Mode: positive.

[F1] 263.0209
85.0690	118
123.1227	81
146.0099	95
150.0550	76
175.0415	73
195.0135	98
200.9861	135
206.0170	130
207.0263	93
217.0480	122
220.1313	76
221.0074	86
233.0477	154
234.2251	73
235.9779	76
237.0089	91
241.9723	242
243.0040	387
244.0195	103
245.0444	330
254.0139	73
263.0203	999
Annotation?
Tentative composition C12H8ClN2O3+. This scan alone may not settle the call. RT = 2.6 min

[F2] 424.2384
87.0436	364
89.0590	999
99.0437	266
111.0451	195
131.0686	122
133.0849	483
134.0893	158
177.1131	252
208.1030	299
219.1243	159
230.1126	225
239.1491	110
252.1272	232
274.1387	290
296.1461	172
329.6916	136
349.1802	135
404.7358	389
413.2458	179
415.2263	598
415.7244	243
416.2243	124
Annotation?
By mass alone: 89.0590 C4H9O2+, 87.0436 C4H7O2+. RT = 3.2 min

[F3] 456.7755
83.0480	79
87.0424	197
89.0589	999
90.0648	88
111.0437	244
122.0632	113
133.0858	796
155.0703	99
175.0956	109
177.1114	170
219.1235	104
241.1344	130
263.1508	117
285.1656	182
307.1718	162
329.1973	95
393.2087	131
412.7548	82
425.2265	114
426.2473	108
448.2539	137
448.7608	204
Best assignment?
By mass alone: 155.0703 C8H11O3+, 89.0589 C4H9O2+. RT = 3.3 min

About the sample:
Sample origin: Homo sapiens
Mass spectrometer: maXis
Study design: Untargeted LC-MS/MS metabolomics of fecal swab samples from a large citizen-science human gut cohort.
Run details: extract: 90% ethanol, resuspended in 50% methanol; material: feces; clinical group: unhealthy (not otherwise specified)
Study: AmericanGut3K dataset
MassIVE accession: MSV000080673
